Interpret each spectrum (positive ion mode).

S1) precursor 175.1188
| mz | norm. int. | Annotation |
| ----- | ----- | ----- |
| 70.0656 | 100 | C4H8N+ (loss of C2H7N3O2) |
| 71.0507 | 3 |  |
| 71.0696 | 5 |  |
| 84.0821 | 4 |  |
| 98.0599 | 3 |  |
| 112.0870 | 5 | C5H10N3+ (loss of CH5NO2) |
| 116.0711 | 12 | C5H10NO2+ (loss of CH5N3) |
| 130.0977 | 31 | C5H12N3O+ (loss of CH3NO) |
| 131.1000 | 3 |  |
| 158.0922 | 6 | C6H12N3O2+ (loss of NH3) |
| 175.1185 | 9 | C6H15N4O2+ (precursor) |
-> Likely Arginine, NC(N)=NCCCC(N)C(=O)O (C6H14N4O2, [M+H]+). Retention time: 0.2 min.
Candidates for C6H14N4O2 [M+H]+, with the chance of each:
  Arginine, NC(N)=NCCCC(N)C(=O)O (85%)
  other (15%)

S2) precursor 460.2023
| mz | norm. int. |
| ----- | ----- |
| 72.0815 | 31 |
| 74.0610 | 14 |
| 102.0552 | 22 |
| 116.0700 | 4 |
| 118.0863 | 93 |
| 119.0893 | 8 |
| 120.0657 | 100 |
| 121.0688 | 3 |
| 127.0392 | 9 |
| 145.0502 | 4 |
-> By mass alone: 127.0392 C6H7O3+, 120.0657 C4H10NO3+, 118.0863 C5H12NO2+, 102.0552 C4H8NO2+, 74.0610 C3H8NO+, 72.0815 C4H10N+. Formula candidates: C17H34NO13+ (score 0.78, explains 82%). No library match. Retention time: 0.3 min.

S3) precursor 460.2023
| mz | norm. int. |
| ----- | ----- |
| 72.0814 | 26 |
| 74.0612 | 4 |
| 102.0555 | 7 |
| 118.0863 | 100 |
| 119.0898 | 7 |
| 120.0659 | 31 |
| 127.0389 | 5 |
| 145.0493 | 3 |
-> By mass alone: 120.0659 C4H10NO3+, 118.0863 C5H12NO2+, 102.0555 C4H8NO2+, 72.0814 C4H10N+. Formula candidates: C17H34NO13+ (score 0.83, explains 82%). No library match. Retention time: 0.3 min.

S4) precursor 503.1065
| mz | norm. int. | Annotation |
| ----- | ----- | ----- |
| 88.0405 | 12 |  |
| 134.0451 | 19 | C4H8NO4+ |
| 180.0208 | 100 | C9H7ClNO+ |
| 181.0234 | 15 |  |
| 182.0180 | 20 |  |
| 194.0375 | 8 | C10H9ClNO+ |
| 208.0152 | 43 |  |
| 209.0199 | 7 |  |
| 210.0144 | 13 |  |
| 222.0314 | 72 | C11H9ClNO2+ |
| 223.0370 | 11 |  |
| 224.0260 | 16 | C14H7ClN+ |
| 226.0268 | 10 | C10H9ClNO3+ |
| 250.0272 | 20 | C12H9ClNO3+ |
| 295.0454 | 10 | C13H11O8+ |
| 323.0439 | 12 | C14H12ClN2O5+ (loss of C6H12O6) |
| 341.0566 | 23 | C19H14ClO4+ (loss of CH10N2O7) |
| 383.0645 | 11 | C16H16ClN2O7+ (loss of C4H8O4) |
-> Ion formula probably C20H24ClN2O11+. Retention time: 3.0 min.

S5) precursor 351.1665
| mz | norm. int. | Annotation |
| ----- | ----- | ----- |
| 70.0656 | 13 | C4H8N+ |
| 91.0551 | 14 | C7H7+ |
| 93.0479 | 7 |  |
| 110.0714 | 100 | C5H8N3+ |
| 119.0501 | 7 | C8H7O+ |
| 136.0771 | 24 |  |
| 138.0679 | 7 |  |
| 141.0188 | 10 | C6H5O4+ |
| 159.0992 | 10 |  |
| 164.0826 | 10 | C8H10N3O+ (loss of C8H13NO4) |
| 173.0913 | 21 |  |
| 181.1082 | 41 |  |
| 225.1007 | 6 |  |
| 235.0830 | 22 | C10H11N4O3+ (loss of C6H12O2) |
| 253.0925 | 85 | C10H13N4O4+ (loss of C6H10O) |
| 254.0954 | 16 |  |
| 348.1689 | 35 |  |
| 349.1804 | 26 |  |
-> Ion formula probably C16H23N4O5+. Retention time: 3.4 min.

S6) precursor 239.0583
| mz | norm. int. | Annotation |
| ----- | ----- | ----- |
| 117.0577 | 27 | C8H7N+• |
| 130.0644 | 6 | C9H8N+ (loss of C2H4ClNO2) |
| 131.0725 | 9 |  |
| 143.0719 | 13 |  |
| 152.0253 | 33 |  |
| 154.0243 | 10 |  |
| 157.0756 | 6 | C10H9N2+ (loss of CH3ClO2) |
| 158.0834 | 18 | C10H10N2+• |
| 164.0275 | 5 | C9H7ClN+ (loss of C2H5NO2) |
| 166.0417 | 11 | C9H9ClN+ (loss of C2H3NO2) |
| 176.0274 | 12 | C10H7ClN+ (loss of CH5NO2) |
| 177.0332 | 9 |  |
| 178.0403 | 5 |  |
| 180.0210 | 100 | C9H7ClNO+ (loss of C2H5NO) |
| 181.0237 | 10 |  |
| 182.0189 | 23 |  |
| 193.0533 | 11 | C10H10ClN2+ (loss of CH2O2) |
| 222.0303 | 7 |  |
-> C11H12ClN2O2+; most likely C11H11ClN2O2 as [M+H]+. No structure assigned. This scan alone may not settle the call. Retention time: 3.5 min.
Candidates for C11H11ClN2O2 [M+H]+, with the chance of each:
  NC(Cc1c[nH]c2cc(Cl)ccc12)C(=O)O (19%)
  NC(Cc1c[nH]c2c(Cl)cccc12)C(=O)O (15%)
  2-amino-3-(4-chloro-1H-indol-3-yl)propanoic acid, NC(Cc1c[nH]c2cccc(Cl)c12)C(=O)O (9%)
  5-chloro-dl-tryptophan, NC(Cc1c[nH]c2ccc(Cl)cc12)C(=O)O (4%)
  other (53%)

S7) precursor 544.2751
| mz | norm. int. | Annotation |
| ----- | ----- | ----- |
| 85.0287 | 6 | C4H5O2+ |
| 105.0699 | 9 | C8H9+ |
| 107.0858 | 10 | C8H11+ |
| 109.0300 | 5 |  |
| 119.0847 | 8 |  |
| 121.1012 | 13 | C9H13+ |
| 147.1171 | 100 | C11H15+ |
| 148.1207 | 18 |  |
| 165.1264 | 35 |  |
| 175.1146 | 12 |  |
| 193.1219 | 64 | C12H17O2+ |
| 194.1264 | 12 |  |
| 304.1895 | 8 |  |
| 319.1532 | 4 | C18H23O5+ |
| 322.2038 | 30 |  |
| 323.2075 | 8 |  |
| 380.1745 | 4 |  |
| 542.2250 | 5 |  |
-> Ion formula probably C26H42NO11+. Retention time: 4.2 min.

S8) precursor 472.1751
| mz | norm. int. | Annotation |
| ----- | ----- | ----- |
| 84.0449 | 13 | C4H6NO+ |
| 112.0398 | 13 | C5H6NO2+ |
| 129.0654 | 5 | C5H9N2O2+ |
| 130.0499 | 100 | C5H8NO3+ |
| 131.0524 | 7 |  |
| 163.0752 | 32 | C10H11O2+ |
| 164.0823 | 18 | C8H10N3O+ |
| 167.0170 | 7 | C8H7O2S+ |
| 177.0315 | 4 |  |
| 197.0631 | 59 | C10H13O2S+ |
| 198.0654 | 7 |  |
| 223.0792 | 35 | C12H15O2S+ |
| 240.1059 | 21 | C12H18NO2S+ |
| 241.1044 | 4 |  |
| 251.0729 | 11 |  |
| 306.1153 | 12 | C16H20NO3S+ (loss of C4H10N2O5) |
| 343.1312 | 9 |  |
| 397.1430 | 10 | C18H25N2O6S+ (loss of C2H5NO2) |
-> Tentatively CC(C)(C)c1cc(O)c(SCC(NC(=O)CCC(N)C(=O)O)C(=O)NCC(=O)O)cc1O or a related isomer (C20H29N3O8S, [M+H]+). Likely class: Carboxylic acids and derivatives. Retention time: 4.3 min.
Candidates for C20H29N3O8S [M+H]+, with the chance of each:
  CC(C)(C)c1cc(O)c(SCC(NC(=O)CCC(N)C(=O)O)C(=O)NCC(=O)O)cc1O (12%)
  other (88%)

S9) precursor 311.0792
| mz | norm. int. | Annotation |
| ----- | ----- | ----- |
| 88.0396 | 5 | C3H6NO2+ |
| 164.0258 | 100 | C9H7ClN+ (loss of C5H9NO4) |
| 165.0282 | 6 |  |
| 166.0237 | 36 |  |
| 177.0353 | 5 |  |
| 178.0419 | 5 | C10H9ClN+ (loss of C4H7NO4) |
| 192.0435 | 3 |  |
| 205.0518 | 25 |  |
| 206.0527 | 4 |  |
| 207.0491 | 7 |  |
| 236.0473 | 2 |  |
| 251.0579 | 90 | C12H12ClN2O2+ (loss of C2H4O2) |
| 252.0601 | 7 |  |
| 253.0545 | 24 |  |
| 254.0536 | 3 |  |
-> Ion formula probably C14H16ClN2O4+. Retention time: 4.3 min.

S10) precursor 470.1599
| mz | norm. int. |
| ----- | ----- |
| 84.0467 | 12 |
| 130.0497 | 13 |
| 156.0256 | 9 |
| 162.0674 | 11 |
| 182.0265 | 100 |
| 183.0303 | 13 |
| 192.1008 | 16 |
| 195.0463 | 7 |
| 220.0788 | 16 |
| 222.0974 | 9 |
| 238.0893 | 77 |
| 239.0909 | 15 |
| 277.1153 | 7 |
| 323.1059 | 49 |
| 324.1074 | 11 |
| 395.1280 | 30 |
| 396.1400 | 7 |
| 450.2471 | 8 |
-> Precursor loses C2H5NO2 to 395.1280. By mass alone: 130.0497 C5H8NO3+. Formula candidates: C20H28N3O8S+ (score 0.10, explains 88%). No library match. Retention time: 4.4 min.

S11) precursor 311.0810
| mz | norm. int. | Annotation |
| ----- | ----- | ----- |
| 92.0497 | 22 | C6H6N+ |
| 93.0547 | 2 |  |
| 108.0445 | 42 | C6H6NO+ |
| 109.0469 | 3 |  |
| 127.0504 | 3 |  |
| 141.0536 | 4 |  |
| 154.0615 | 10 | C6H8N3O2+ (loss of C6H7NO2S) |
| 155.0683 | 6 |  |
| 156.0113 | 36 | C6H6NO2S+ (loss of C6H9N3O2) |
| 156.0767 | 100 | C6H10N3O2+ (loss of C6H5NO2S) |
| 157.0791 | 7 |  |
| 173.0584 | 10 |  |
| 218.0235 | 7 | C6H8N3O4S+ (loss of C6H7N) |
| 230.0800 | 4 |  |
| 245.1029 | 10 | C12H13N4O2+ (loss of H2O2S) |
| 311.0811 | 15 | C12H15N4O4S+ (precursor) |
-> Likely Sulfadimethoxine, COc1cc(NS(=O)(=O)c2ccc(N)cc2)nc(OC)n1 (C12H14N4O4S, [M+H]+). Retention time: 4.6 min.
Candidates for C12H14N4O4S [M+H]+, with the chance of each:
  Sulfadimethoxine, COc1cc(NS(=O)(=O)c2ccc(N)cc2)nc(OC)n1 (79%)
  sulphamoprine, COc1cc(OC)nc(NS(=O)(=O)c2ccc(N)cc2)n1 (9%)
  Sulfadoxine, COc1ncnc(NS(=O)(=O)c2ccc(N)cc2)c1OC (5%)
  other (7%)

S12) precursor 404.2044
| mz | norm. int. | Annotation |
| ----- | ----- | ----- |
| 147.1156 | 2 |  |
| 344.1825 | 100 | C18H27NNaO4+ (loss of C2H4O2) |
| 345.1856 | 19 |  |
| 346.1902 | 3 |  |
| 404.2050 | 75 | C20H31NNaO6+ (precursor) |
-> Ion formula probably C20H31NNaO6+. Retention time: 4.6 min.

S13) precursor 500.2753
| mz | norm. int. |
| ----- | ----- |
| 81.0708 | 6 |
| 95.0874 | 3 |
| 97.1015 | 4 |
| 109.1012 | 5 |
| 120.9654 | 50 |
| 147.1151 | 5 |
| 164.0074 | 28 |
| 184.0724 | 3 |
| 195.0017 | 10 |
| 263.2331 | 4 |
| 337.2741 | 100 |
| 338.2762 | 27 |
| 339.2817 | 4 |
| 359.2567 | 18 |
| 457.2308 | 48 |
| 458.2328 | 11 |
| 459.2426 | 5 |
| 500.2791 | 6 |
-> Ion formula C23H44NNaO7P+; adduct and structure open. This scan alone may not settle the call. Retention time: 6.8 min.

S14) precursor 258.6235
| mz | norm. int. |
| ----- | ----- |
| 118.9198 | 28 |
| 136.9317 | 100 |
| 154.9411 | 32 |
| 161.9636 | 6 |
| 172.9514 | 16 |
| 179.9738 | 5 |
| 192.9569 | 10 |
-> Reads as inorganic or metal-containing ion. Retention time: 6.8 min.

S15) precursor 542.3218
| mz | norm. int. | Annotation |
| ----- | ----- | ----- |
| 81.0710 | 3 |  |
| 86.0966 | 4 |  |
| 95.0860 | 4 |  |
| 104.1069 | 3 |  |
| 109.1018 | 4 |  |
| 146.9818 | 100 | C2H5NaO4P+ |
| 161.1317 | 2 |  |
| 164.9926 | 3 |  |
| 184.0740 | 3 |  |
| 337.2735 | 63 |  |
| 338.2764 | 20 |  |
| 339.2813 | 3 |  |
| 359.2554 | 10 | C21H36NaO3+ (loss of C5H14NO4P) |
| 483.2476 | 67 | C23H41NaO7P+ (loss of C3H9N) |
| 484.2533 | 18 |  |
| 485.2555 | 3 |  |
| 542.3199 | 24 | C26H50NNaO7P+ (precursor) |
-> C26H50NNaO7P+; most likely C26H50NO7P as [M+Na]+. No structure assigned. Retention time: 6.8 min.

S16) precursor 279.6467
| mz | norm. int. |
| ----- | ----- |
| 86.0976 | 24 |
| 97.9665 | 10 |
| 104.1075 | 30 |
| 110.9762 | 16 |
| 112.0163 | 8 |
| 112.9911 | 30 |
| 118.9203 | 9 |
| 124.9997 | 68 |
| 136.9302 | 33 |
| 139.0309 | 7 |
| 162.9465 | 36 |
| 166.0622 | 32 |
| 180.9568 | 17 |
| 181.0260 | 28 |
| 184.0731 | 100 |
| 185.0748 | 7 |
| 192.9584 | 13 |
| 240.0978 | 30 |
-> Reads as inorganic or metal-containing ion. This scan alone may not settle the call. Retention time: 6.8 min.

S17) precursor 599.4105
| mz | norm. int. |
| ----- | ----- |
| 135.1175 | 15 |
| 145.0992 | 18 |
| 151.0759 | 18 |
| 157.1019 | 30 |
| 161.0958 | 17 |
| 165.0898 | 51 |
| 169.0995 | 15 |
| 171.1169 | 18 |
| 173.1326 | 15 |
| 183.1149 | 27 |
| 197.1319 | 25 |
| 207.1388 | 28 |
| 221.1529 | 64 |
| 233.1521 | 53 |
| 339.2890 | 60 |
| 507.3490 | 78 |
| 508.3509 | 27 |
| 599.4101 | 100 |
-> Ion formula C40H55O4+; adduct and structure open. Retention time: 6.9 min.

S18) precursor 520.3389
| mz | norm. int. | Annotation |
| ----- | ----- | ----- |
| 86.0969 | 5 | C5H12N+ |
| 104.1068 | 29 | C5H14NO+ |
| 105.1115 | 3 |  |
| 124.9986 | 5 |  |
| 146.9816 | 8 |  |
| 184.0736 | 100 | C5H15NO4P+ |
| 185.0792 | 6 |  |
| 258.1074 | 2 |  |
| 313.2721 | 7 |  |
| 337.2776 | 4 |  |
| 459.2476 | 6 |  |
| 460.2513 | 2 |  |
| 502.3302 | 4 | C26H49NO6P+ (loss of H2O) |
| 503.3353 | 2 |  |
| 520.3381 | 14 | C26H51NO7P+ (precursor) |
-> Tentatively the lipid LPC 18:2 (C26H50NO7P, [M+H]+). Retention time: 7.0 min.

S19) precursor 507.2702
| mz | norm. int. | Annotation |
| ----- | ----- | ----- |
| 69.0714 | 3 |  |
| 81.0705 | 3 |  |
| 109.1004 | 5 |  |
| 176.9894 | 2 |  |
| 184.0712 | 3 |  |
| 195.0027 | 100 | C3H9NaO6P+ |
| 257.2466 | 2 |  |
| 313.2734 | 47 | C19H37O3+ (loss of C3H8NaO6P) |
| 314.2779 | 11 |  |
| 507.2745 | 5 | C22H45NaO9P+ (precursor) |
-> Probably LPG 16:0, C22H45O9P, as [M+Na]+. Retention time: 7.1 min.

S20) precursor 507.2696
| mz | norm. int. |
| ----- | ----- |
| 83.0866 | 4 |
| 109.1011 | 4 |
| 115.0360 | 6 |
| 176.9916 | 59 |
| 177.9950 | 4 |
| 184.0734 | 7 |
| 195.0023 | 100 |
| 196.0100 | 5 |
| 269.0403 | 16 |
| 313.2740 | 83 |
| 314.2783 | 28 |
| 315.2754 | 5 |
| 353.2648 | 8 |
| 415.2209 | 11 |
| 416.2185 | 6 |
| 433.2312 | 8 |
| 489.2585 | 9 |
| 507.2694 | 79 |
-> Ion formula C22H45NaO9P+; adduct and structure open. This scan alone may not settle the call. Retention time: 7.2 min.

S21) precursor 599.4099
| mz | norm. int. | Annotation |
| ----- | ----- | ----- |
| 119.0854 | 7 | C9H11+ |
| 135.0813 | 7 | C9H11O+ |
| 137.0943 | 9 |  |
| 147.0813 | 10 | C10H11O+ |
| 157.1010 | 9 | C12H13+ |
| 165.0911 | 54 | C10H13O2+ |
| 185.1321 | 10 | C14H17+ |
| 203.1429 | 28 | C14H19O+ |
| 207.1374 | 9 | C13H19O2+ |
| 211.1467 | 7 |  |
| 221.1529 | 100 | C14H21O2+ |
| 222.1550 | 16 |  |
| 247.1696 | 23 | C16H23O2+ |
| 287.2042 | 12 |  |
| 365.2454 | 7 |  |
| 391.2558 | 7 |  |
| 419.2901 | 9 |  |
| 599.4101 | 37 | C40H55O4+ (precursor) |
-> Ion formula probably C40H55O4+. Likely class: Prenol lipids. Retention time: 7.5 min.

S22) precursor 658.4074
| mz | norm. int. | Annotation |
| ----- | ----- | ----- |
| 95.0844 | 5 |  |
| 123.1171 | 4 |  |
| 135.1161 | 11 | C10H15+ |
| 153.1245 | 5 |  |
| 181.1223 | 10 | C11H17O2+ |
| 184.0743 | 27 | C5H15NO4P+ |
| 263.2349 | 7 |  |
| 304.1300 | 5 | C13H23NO5P+ |
| 306.2780 | 6 |  |
| 337.2715 | 4 |  |
| 517.3885 | 100 | C32H53O5+ (loss of C2H8NO4P) |
| 518.3904 | 35 |  |
| 519.3860 | 6 |  |
| 521.3810 | 11 |  |
| 561.3753 | 4 |  |
| 640.3896 | 4 |  |
| 655.4203 | 4 |  |
| 658.4122 | 5 | C34H61NO9P+ (precursor) |
-> Ion formula probably C34H61NO9P+. Retention time: 7.9 min.

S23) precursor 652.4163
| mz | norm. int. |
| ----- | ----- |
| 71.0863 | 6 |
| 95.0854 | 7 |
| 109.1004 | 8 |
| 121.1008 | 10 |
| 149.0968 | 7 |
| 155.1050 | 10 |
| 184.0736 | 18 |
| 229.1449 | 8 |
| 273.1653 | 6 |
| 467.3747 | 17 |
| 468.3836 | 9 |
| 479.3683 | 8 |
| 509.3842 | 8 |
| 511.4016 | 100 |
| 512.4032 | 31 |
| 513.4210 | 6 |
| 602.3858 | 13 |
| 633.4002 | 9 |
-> By mass alone: 149.0968 C10H13O+, 121.1008 C9H13+, 95.0854 C7H11+, 71.0863 C5H11+. Formula candidates: C30H64NNaO10P+ (score 0.12, explains 86%). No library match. Retention time: 8.0 min.

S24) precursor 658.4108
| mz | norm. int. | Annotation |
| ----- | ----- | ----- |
| 83.0868 | 5 |  |
| 107.0879 | 4 |  |
| 109.1030 | 5 |  |
| 135.1181 | 22 | C10H15+ |
| 181.1199 | 8 |  |
| 184.0738 | 22 | C5H15NO4P+ |
| 224.1618 | 4 |  |
| 255.1566 | 5 |  |
| 263.2385 | 6 | C18H31O+ |
| 378.1706 | 5 |  |
| 517.3877 | 100 | C32H53O5+ (loss of C2H8NO4P) |
| 518.3926 | 31 |  |
| 519.3931 | 7 |  |
| 521.3834 | 9 | C31H53O6+ (loss of C3H8NO3P) |
| 522.3923 | 4 | C27H57NO6P+ (loss of C7H4O3) |
| 561.3813 | 4 |  |
| 640.3914 | 4 |  |
| 641.3987 | 4 |  |
-> Ion formula probably C34H61NO9P+. Likely class: Glycerophospholipids. Retention time: 8.0 min.

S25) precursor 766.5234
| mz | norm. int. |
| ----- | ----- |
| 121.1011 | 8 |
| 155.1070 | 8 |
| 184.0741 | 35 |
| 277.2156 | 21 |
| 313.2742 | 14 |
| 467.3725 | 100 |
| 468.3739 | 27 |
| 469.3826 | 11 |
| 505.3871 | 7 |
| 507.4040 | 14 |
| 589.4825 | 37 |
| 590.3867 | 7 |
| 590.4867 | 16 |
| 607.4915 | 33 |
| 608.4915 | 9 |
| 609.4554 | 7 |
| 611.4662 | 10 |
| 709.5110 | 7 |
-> By mass alone: 155.1070 C9H15O2+, 121.1011 C9H13+. No formula scored well. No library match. Retention time: 8.1 min.

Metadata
Source given for the study: food metagenome
Mass spectrometer: maXis
Run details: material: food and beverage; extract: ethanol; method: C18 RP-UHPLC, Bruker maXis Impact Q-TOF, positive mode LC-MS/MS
Title: Global Foodomics dataset 3500
